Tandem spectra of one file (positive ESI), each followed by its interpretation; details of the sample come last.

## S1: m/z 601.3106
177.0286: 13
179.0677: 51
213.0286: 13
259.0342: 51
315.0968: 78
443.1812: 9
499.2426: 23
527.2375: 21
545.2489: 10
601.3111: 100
Likely formula C28H51O10P ([M+Na]+, ion C28H51NaO10P+). RT 6.5 min.
Fragment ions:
- m/z 601.3111 C28H51NaO10P+ (precursor)
- m/z 545.2489 C24H43NaO10P+
- m/z 527.2375 C24H41NaO9P+
- m/z 499.2426 C23H41NaO8P+
- m/z 443.1812 C19H33NaO8P+
- m/z 315.0968 C12H21NaO6P+
- m/z 259.0342 C8H13NaO6P+
- m/z 213.0286 C7H11NaO4P+
- m/z 179.0677 C8H12NaO3+
- m/z 177.0286 C4H11NaO4P+

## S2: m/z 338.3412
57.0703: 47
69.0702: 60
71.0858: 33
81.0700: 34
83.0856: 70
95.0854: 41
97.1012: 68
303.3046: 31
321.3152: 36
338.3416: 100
Likely formula C22H43NO ([M+H]+, ion C22H44NO+). RT 7.3 min.
Fragment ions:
- m/z 338.3416 C22H44NO+ (precursor)
- m/z 321.3152 C22H41O+
- m/z 303.3046 C22H39+
- m/z 97.1012 C7H13+
- m/z 95.0854 C7H11+
- m/z 83.0856 C6H11+
- m/z 81.0700 C6H9+
- m/z 71.0858 C5H11+
- m/z 69.0702 C5H9+
- m/z 57.0703 C4H9+

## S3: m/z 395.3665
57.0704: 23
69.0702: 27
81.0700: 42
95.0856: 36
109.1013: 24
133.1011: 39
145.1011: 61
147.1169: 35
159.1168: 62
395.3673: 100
Likely formula C29H50O2 ([M+H-2H2O]+, ion C29H47+). RT 7.3 min.
Fragment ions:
- m/z 395.3673 C29H47+ (precursor)
- m/z 159.1168 C12H15+
- m/z 147.1169 C11H15+
- m/z 145.1011 C11H13+
- m/z 133.1011 C10H13+
- m/z 109.1013 C8H13+
- m/z 95.0856 C7H11+
- m/z 81.0700 C6H9+
- m/z 69.0702 C5H9+
- m/z 57.0704 C4H9+

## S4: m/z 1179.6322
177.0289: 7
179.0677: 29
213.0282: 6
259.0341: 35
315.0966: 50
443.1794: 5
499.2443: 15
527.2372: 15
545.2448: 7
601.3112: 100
Likely formula C28H51O10P ([2M+Na]+, ion C56H102NaO20P2+). Another ion of the same compound would help confirm this. RT 6.5 min.
Fragment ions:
- m/z 315.0966 C12H21NaO6P+
- m/z 259.0341 C8H13NaO6P+
- m/z 213.0282 C7H11NaO4P+
- m/z 179.0677 C8H12NaO3+
- m/z 177.0289 C4H11NaO4P+

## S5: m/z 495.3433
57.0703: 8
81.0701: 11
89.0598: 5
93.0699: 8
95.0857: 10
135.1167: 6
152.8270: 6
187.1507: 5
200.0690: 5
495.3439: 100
Ion formula probably C30H48NaO4+. RT 6.9 min.
Fragment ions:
- m/z 495.3439 C30H48NaO4+ (precursor)
- m/z 135.1167 C10H15+
- m/z 95.0857 C7H11+
- m/z 93.0699 C7H9+
- m/z 81.0701 C6H9+
- m/z 57.0703 C4H9+
Candidates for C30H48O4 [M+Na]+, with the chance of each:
- (3beta,23xi)-3,23-Dihydroxycycloart-24-en-26-oic acid, CC(=CC(O)CC(C)C1CCC2(C)C3CCC4C(C)(C)C(O)CCC45CC35CCC12C)C(=O)O: 0.10
- 27-Hydroxyisomangiferolic acid, CC(CCC=C(CO)C(=O)O)C1CCC2(C)C3CCC4C(C)(C)C(O)CCC45CC35CCC12C: 0.05
- CC(=CCCC(C)C1CCC2(C)C3=CCC4C(C)(C)C(O)CCC4(C)C3CCC12C)C(=O)OO: 0.04
- 3,22-Dihydroxycycloart-24-en-26-oic acid, CC(=CCC(O)C(C)C1CCC2(C)C3CCC4C(C)(C)C(O)CCC45CC35CCC12C)C(=O)O: 0.04
- not listed: 0.77

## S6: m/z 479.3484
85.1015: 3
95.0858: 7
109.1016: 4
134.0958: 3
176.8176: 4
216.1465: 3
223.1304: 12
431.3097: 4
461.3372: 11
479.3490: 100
Ion formula probably C30H48NaO3+. RT 6.9 min.
Fragment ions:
- m/z 479.3490 C30H48NaO3+ (precursor)
- m/z 461.3372 C30H46NaO2+
- m/z 223.1304 C11H20NaO3+
- m/z 109.1016 C8H13+
- m/z 95.0858 C7H11+
- m/z 85.1015 C6H13+
Candidates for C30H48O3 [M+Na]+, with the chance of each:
- kansenonol, CC(CC=CC(C)(C)O)C1CCC2(C)C3=C(CCC12C)C1(C)CCC(O)C(C)(C)C1CC3=O: 0.20
- not listed: 0.80

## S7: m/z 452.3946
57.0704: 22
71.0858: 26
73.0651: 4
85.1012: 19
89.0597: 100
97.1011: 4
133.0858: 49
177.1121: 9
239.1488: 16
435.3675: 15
Tentatively CCCCCCCCCCCCCCOCCOCCOCCOCCOCCO or a related isomer (C24H50O6, [M+NH4]+). Class: Organooxygen compounds. RT 6.5 min.
Fragment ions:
- m/z 435.3675 C24H51O6+
- m/z 239.1488 C10H23O6+
- m/z 85.1012 C6H13+
- m/z 73.0651 C4H9O+
- m/z 71.0858 C5H11+
- m/z 57.0704 C4H9+
Candidates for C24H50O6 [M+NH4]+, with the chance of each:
- CCCCCCCCCCCCCCOCCOCCOCCOCCOCCO: 0.55
- not listed: 0.45

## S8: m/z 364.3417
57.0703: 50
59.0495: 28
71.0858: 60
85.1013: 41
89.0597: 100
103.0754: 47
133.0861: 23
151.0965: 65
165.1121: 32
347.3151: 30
Tentatively 2-[2-(2-tetradecoxyethoxy)ethoxy]ethanol, CCCCCCCCCCCCCCOCCOCCOCCO or a related isomer (C20H42O4, [M+NH4]+). Class: Organooxygen compounds. RT 6.5 min.
Fragment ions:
- m/z 347.3151 C20H43O4+
- m/z 165.1121 C7H17O4+
- m/z 151.0965 C6H15O4+
- m/z 103.0754 C5H11O2+
- m/z 85.1013 C6H13+
- m/z 71.0858 C5H11+
- m/z 59.0495 C3H7O+
- m/z 57.0703 C4H9+
Candidates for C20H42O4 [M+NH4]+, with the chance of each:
- 2-[2-(2-tetradecoxyethoxy)ethoxy]ethanol, CCCCCCCCCCCCCCOCCOCCOCCO: 0.53
- not listed: 0.47

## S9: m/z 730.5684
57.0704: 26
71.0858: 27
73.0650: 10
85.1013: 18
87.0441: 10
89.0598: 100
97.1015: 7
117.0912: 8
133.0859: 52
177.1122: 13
Tentatively CCCCCCCCCCCCCCCOCCOCCOCCOCCOCCOCCOCCOCCOCCOCCOCCO or a related isomer (C37H76O12, [M+NH4]+). RT 6.6 min.
Fragment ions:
- m/z 177.1122 C8H17O4+
- m/z 133.0859 C6H13O3+
- m/z 117.0912 C6H13O2+
- m/z 97.1015 C7H13+
- m/z 89.0598 C4H9O2+
- m/z 87.0441 C4H7O2+
- m/z 85.1013 C6H13+
- m/z 73.0650 C4H9O+
- m/z 71.0858 C5H11+
- m/z 57.0704 C4H9+
Candidates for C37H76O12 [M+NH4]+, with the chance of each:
- CCCCCCCCCCCCCCCOCCOCCOCCOCCOCCOCCOCCOCCOCCOCCOCCO: 0.53
- not listed: 0.47

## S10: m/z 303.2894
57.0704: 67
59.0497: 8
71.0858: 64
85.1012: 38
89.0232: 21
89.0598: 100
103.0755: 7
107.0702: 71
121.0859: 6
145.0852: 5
Tentatively 2-(2-tetradecoxyethoxy)ethanol, CCCCCCCCCCCCCCOCCOCCO or a related isomer (C18H38O3, [M+H]+). RT 6.5 min.
Fragment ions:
- m/z 121.0859 C5H13O3+
- m/z 107.0702 C4H11O3+
- m/z 103.0755 C5H11O2+
- m/z 85.1012 C6H13+
- m/z 71.0858 C5H11+
- m/z 59.0497 C3H7O+
- m/z 57.0704 C4H9+
Candidates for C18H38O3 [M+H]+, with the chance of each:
- 2-(2-tetradecoxyethoxy)ethanol, CCCCCCCCCCCCCCOCCOCCO: 0.57
- not listed: 0.43

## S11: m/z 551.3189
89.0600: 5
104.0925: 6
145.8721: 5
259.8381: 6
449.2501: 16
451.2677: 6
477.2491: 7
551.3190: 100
Likely formula C28H48O9 ([M+Na]+, ion C28H48NaO9+). Another ion of the same compound would help confirm this. RT 6.6 min.
Fragment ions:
- m/z 551.3190 C28H48NaO9+ (precursor)
- m/z 449.2501 C23H38NaO7+
- m/z 89.0600 C4H9O2+

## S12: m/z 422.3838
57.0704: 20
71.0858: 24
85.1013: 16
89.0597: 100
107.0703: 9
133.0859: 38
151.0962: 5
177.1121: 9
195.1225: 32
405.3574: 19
[M+NH4]+ of C23H48O5; probably 2-[2-[2-(2-pentadecoxyethoxy)ethoxy]ethoxy]ethanol, CCCCCCCCCCCCCCCOCCOCCOCCOCCO or a near isomer. RT 6.7 min.
Fragment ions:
- m/z 405.3574 C23H49O5+
- m/z 195.1225 C8H19O5+
- m/z 151.0962 C6H15O4+
- m/z 107.0703 C4H11O3+
- m/z 85.1013 C6H13+
- m/z 71.0858 C5H11+
- m/z 57.0704 C4H9+
Candidates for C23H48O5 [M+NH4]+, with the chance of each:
- 2-[2-[2-(2-pentadecoxyethoxy)ethoxy]ethoxy]ethanol, CCCCCCCCCCCCCCCOCCOCCOCCOCCO: 0.71
- not listed: 0.29

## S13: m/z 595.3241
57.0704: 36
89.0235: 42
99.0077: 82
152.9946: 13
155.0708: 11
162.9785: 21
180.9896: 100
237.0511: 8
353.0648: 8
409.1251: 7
Ion formula probably C28H52O11P+. RT 6.6 min.
Fragment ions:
- m/z 409.1251 C16H26O10P+
- m/z 180.9896 C4H6O6P+
- m/z 162.9785 C4H4O5P+
- m/z 155.0708 C8H11O3+
- m/z 152.9946 C3H6O5P+
- m/z 99.0077 C4H3O3+
- m/z 89.0235 C3H5O3+
- m/z 57.0704 C4H9+

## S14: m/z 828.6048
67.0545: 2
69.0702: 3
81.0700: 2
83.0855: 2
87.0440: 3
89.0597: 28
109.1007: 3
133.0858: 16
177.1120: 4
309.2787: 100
Tentatively CCCCCCCCC=CCCCCCCCC(=O)OCCOCCOCCOCCOCCOCCOCCOCCOCCOCCOCCOCCO or a related isomer (C42H82O14, [M+NH4]+). RT 6.6 min.
Fragment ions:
- m/z 309.2787 C20H37O2+
- m/z 177.1120 C8H17O4+
- m/z 133.0858 C6H13O3+
- m/z 89.0597 C4H9O2+
Candidates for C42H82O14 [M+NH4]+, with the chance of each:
- CCCCCCCCC=CCCCCCCCC(=O)OCCOCCOCCOCCOCCOCCOCCOCCOCCOCCOCCOCCO: 0.68
- not listed: 0.32

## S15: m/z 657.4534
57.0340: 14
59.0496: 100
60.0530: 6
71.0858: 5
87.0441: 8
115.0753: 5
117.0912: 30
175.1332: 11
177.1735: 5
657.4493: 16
Likely formula C34H66O10 ([M+Na]+, ion C34H66NaO10+). Another ion of the same compound would help confirm this. RT 6.7 min.
Fragment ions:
- m/z 657.4493 C34H66NaO10+ (precursor)
- m/z 175.1332 C9H19O3+
- m/z 117.0912 C6H13O2+
- m/z 115.0753 C6H11O2+
- m/z 87.0441 C4H7O2+
- m/z 71.0858 C5H11+
- m/z 59.0496 C3H7O+
- m/z 57.0340 C3H5O+

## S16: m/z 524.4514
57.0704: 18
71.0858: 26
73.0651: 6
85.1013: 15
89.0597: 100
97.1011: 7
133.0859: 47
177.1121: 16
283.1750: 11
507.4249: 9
Tentatively CCCCCCCCCCCCCCCCOCCOCCOCCOCCOCCOCCO or a related isomer (C28H58O7, [M+NH4]+). RT 7.0 min.
Fragment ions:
- m/z 507.4249 C28H59O7+
- m/z 283.1750 C12H27O7+
- m/z 97.1011 C7H13+
- m/z 85.1013 C6H13+
- m/z 73.0651 C4H9O+
- m/z 71.0858 C5H11+
- m/z 57.0704 C4H9+
Candidates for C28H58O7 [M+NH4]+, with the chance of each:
- CCCCCCCCCCCCCCCCOCCOCCOCCOCCOCCOCCO: 0.65
- not listed: 0.35

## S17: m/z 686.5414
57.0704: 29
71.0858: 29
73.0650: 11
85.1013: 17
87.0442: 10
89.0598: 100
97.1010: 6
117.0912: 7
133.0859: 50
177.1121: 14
Tentatively CCCCCCCCCCCCCCCOCCOCCOCCOCCOCCOCCOCCOCCOCCOCCO or a related isomer (C35H72O11, [M+NH4]+). RT 6.6 min.
Fragment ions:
- m/z 177.1121 C8H17O4+
- m/z 133.0859 C6H13O3+
- m/z 117.0912 C6H13O2+
- m/z 97.1010 C7H13+
- m/z 89.0598 C4H9O2+
- m/z 87.0442 C4H7O2+
- m/z 85.1013 C6H13+
- m/z 73.0650 C4H9O+
- m/z 71.0858 C5H11+
- m/z 57.0704 C4H9+
Candidates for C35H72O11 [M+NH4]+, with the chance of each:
- CCCCCCCCCCCCCCCOCCOCCOCCOCCOCCOCCOCCOCCOCCOCCO: 0.40
- not listed: 0.60

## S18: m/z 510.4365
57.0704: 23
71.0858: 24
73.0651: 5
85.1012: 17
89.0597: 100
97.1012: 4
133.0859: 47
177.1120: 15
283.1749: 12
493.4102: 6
Tentatively CCCCCCCCCCCCCCCOCCOCCOCCOCCOCCOCCO or a related isomer (C27H56O7, [M+NH4]+). RT 6.7 min.
Fragment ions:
- m/z 493.4102 C27H57O7+
- m/z 283.1749 C12H27O7+
- m/z 97.1012 C7H13+
- m/z 85.1012 C6H13+
- m/z 73.0651 C4H9O+
- m/z 71.0858 C5H11+
- m/z 57.0704 C4H9+
Candidates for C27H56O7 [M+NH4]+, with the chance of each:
- CCCCCCCCCCCCCCCOCCOCCOCCOCCOCCOCCO: 0.65
- not listed: 0.35

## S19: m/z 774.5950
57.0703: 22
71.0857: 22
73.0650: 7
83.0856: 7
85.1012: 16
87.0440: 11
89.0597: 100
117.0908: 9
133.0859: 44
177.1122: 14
Tentatively CCCCCCCCCCCCCCCOCCOCCOCCOCCOCCOCCOCCOCCOCCOCCOCCOCCO or a related isomer (C39H80O13, [M+NH4]+). RT 6.6 min.
Fragment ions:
- m/z 177.1122 C8H17O4+
- m/z 133.0859 C6H13O3+
- m/z 117.0908 C6H13O2+
- m/z 89.0597 C4H9O2+
- m/z 87.0440 C4H7O2+
- m/z 85.1012 C6H13+
- m/z 83.0856 C6H11+
- m/z 73.0650 C4H9O+
- m/z 71.0857 C5H11+
- m/z 57.0703 C4H9+
Candidates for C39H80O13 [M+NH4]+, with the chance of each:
- CCCCCCCCCCCCCCCOCCOCCOCCOCCOCCOCCOCCOCCOCCOCCOCCOCCO: 0.55
- not listed: 0.45

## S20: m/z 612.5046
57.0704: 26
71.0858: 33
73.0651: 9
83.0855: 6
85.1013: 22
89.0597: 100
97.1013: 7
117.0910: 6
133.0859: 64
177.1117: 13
Tentatively CCCCCCCCCCCCOCCOCCOCCOCCOCCOCCOCCOCCOCCCC or a related isomer (C32H66O9, [M+NH4]+). RT 6.9 min.
Fragment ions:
- m/z 117.0910 C6H13O2+
- m/z 97.1013 C7H13+
- m/z 85.1013 C6H13+
- m/z 83.0855 C6H11+
- m/z 73.0651 C4H9O+
- m/z 71.0858 C5H11+
- m/z 57.0704 C4H9+
Candidates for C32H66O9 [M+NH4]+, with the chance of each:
- CCCCCCCCCCCCOCCOCCOCCOCCOCCOCCOCCOCCOCCCC: 0.63
- CCCCCCCCCCCCCCCCOCCOCCOCCOCCOCCOCCOCCOCCO: 0.04
- not listed: 0.33

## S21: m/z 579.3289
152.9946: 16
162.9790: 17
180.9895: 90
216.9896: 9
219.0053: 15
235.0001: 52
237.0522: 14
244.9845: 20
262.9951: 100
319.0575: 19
Ion formula probably C28H52O10P+. RT 6.5 min.
Fragment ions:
- m/z 262.9951 C8H8O8P+
- m/z 244.9845 C8H6O7P+
- m/z 237.0522 C8H14O6P+
- m/z 235.0001 C7H8O7P+
- m/z 219.0053 C7H8O6P+
- m/z 216.9896 C7H6O6P+
- m/z 180.9895 C4H6O6P+
- m/z 162.9790 C4H4O5P+
- m/z 152.9946 C3H6O5P+

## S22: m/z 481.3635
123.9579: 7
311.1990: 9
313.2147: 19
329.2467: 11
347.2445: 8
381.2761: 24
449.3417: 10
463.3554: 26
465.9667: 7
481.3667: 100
Ranked ion formulas (unconfirmed): C25H54O6P+, score 0.33; C30H50NaO3+, score 0.11. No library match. RT 7.2 min.

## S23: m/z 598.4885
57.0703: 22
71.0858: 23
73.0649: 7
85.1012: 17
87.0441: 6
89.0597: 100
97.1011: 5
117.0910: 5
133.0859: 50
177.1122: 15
Tentatively CCCCCCCCCCCCCCCOCCOCCOCCOCCOCCOCCOCCOCCO or a related isomer (C31H64O9, [M+NH4]+). RT 6.7 min.
Fragment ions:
- m/z 117.0910 C6H13O2+
- m/z 97.1011 C7H13+
- m/z 87.0441 C4H7O2+
- m/z 85.1012 C6H13+
- m/z 73.0649 C4H9O+
- m/z 71.0858 C5H11+
- m/z 57.0703 C4H9+
Candidates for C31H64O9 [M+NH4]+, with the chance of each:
- CCCCCCCCCCCCCCCOCCOCCOCCOCCOCCOCCOCCOCCO: 0.65
- not listed: 0.35

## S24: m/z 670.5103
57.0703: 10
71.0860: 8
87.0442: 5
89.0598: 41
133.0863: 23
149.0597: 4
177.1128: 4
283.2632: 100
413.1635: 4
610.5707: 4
[M+NH4]+ of C34H68O11; probably CCCCCCCCCCCCCCCC(=O)OCCOCCOCCOCCOCCOCCOCCOCCOCCO or a near isomer. RT 6.6 min.
Fragment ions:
- m/z 283.2632 C18H35O2+
- m/z 149.0597 C9H9O2+
- m/z 133.0863 C6H13O3+
- m/z 89.0598 C4H9O2+
- m/z 87.0442 C4H7O2+
- m/z 71.0860 C5H11+
- m/z 57.0703 C4H9+
Candidates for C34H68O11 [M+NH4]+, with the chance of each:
- CCCCCCCCCCCCCCCC(=O)OCCOCCOCCOCCOCCOCCOCCOCCOCCO: 0.73
- not listed: 0.27

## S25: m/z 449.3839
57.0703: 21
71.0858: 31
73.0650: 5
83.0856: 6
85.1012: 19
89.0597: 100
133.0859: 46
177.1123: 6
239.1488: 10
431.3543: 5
Tentatively CCCCCCCCCCCCCCCOCCOCCOCCOCCOCCO or a related isomer (C25H52O6, [M+H]+). RT 6.7 min.
Fragment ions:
- m/z 239.1488 C10H23O6+
- m/z 85.1012 C6H13+
- m/z 83.0856 C6H11+
- m/z 73.0650 C4H9O+
- m/z 71.0858 C5H11+
- m/z 57.0703 C4H9+
Candidates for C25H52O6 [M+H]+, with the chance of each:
- CCCCCCCCCCCCCCCOCCOCCOCCOCCOCCO: 0.63
- not listed: 0.37

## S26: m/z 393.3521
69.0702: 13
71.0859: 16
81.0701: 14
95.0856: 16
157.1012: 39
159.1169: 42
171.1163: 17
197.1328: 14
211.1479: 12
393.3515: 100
Ion formula probably C29H45+. Another ion of the same compound would help confirm this. RT 6.6 min.
Fragment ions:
- m/z 393.3515 C29H45+ (precursor)
- m/z 211.1479 C16H19+
- m/z 197.1328 C15H17+
- m/z 171.1163 C13H15+
- m/z 159.1169 C12H15+
- m/z 157.1012 C12H13+
- m/z 95.0856 C7H11+
- m/z 81.0701 C6H9+
- m/z 71.0859 C5H11+
- m/z 69.0702 C5H9+

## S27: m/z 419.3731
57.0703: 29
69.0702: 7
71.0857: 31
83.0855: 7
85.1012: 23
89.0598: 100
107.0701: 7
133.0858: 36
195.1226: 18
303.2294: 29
Tentatively 2-[2-[2-(2-hexadecoxyethoxy)ethoxy]ethoxy]ethanol, CCCCCCCCCCCCCCCCOCCOCCOCCOCCO or a related isomer (C24H50O5, [M+H]+). RT 7.0 min.
Fragment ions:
- m/z 195.1226 C8H19O5+
- m/z 107.0701 C4H11O3+
- m/z 85.1012 C6H13+
- m/z 83.0855 C6H11+
- m/z 71.0857 C5H11+
- m/z 69.0702 C5H9+
- m/z 57.0703 C4H9+
Candidates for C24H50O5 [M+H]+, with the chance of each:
- 2-[2-[2-(2-hexadecoxyethoxy)ethoxy]ethoxy]ethanol, CCCCCCCCCCCCCCCCOCCOCCOCCOCCO: 0.64
- not listed: 0.36

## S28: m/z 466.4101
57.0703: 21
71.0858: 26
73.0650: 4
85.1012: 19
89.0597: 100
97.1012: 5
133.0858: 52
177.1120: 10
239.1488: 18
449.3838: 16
Tentatively CCCCCCCCCCCCCCCOCCOCCOCCOCCOCCO or a related isomer (C25H52O6, [M+NH4]+). RT 6.7 min.
Fragment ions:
- m/z 449.3838 C25H53O6+
- m/z 239.1488 C10H23O6+
- m/z 97.1012 C7H13+
- m/z 85.1012 C6H13+
- m/z 71.0858 C5H11+
- m/z 57.0703 C4H9+
Candidates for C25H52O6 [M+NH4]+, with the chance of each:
- CCCCCCCCCCCCCCCOCCOCCOCCOCCOCCO: 0.55
- not listed: 0.45

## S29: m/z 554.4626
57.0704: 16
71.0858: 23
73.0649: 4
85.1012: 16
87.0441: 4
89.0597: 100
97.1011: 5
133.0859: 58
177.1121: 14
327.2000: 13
Tentatively CCCCCCCCCCCCCCCOCCOCCOCCOCCOCCOCCOCCO or a related isomer (C29H60O8, [M+NH4]+). RT 6.7 min.
Fragment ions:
- m/z 97.1011 C7H13+
- m/z 85.1012 C6H13+
- m/z 73.0649 C4H9O+
- m/z 71.0858 C5H11+
- m/z 57.0704 C4H9+
Candidates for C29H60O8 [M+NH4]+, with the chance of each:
- CCCCCCCCCCCCCCCOCCOCCOCCOCCOCCOCCOCCO: 0.65
- not listed: 0.35

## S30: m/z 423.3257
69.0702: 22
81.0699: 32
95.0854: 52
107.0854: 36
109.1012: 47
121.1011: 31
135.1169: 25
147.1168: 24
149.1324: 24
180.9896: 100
Fragments with one fitting formula: 149.1324 C11H17+, 147.1168 C11H15+, 135.1169 C10H15+, 121.1011 C9H13+, 109.1012 C8H13+, 107.0854 C8H11+, 95.0854 C7H11+, 81.0699 C6H9+, 69.0702 C5H9+. Formula: undetermined. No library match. RT 6.6 min.

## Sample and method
Sample origin: Homo sapiens
Mass spectrometer: Q Exactive
Study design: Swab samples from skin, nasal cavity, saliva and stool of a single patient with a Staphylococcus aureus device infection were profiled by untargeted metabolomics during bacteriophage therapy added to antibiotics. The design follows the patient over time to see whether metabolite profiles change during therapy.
Material: nasal cavity swab
Time: day 24
Treatment: bacteriophage therapy with antibiotics
Clinical group: Staphylococcus aureus device infection
Extract: ethanol-water (1:1)
Method: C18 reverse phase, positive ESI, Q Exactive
Study: Bacteriophage
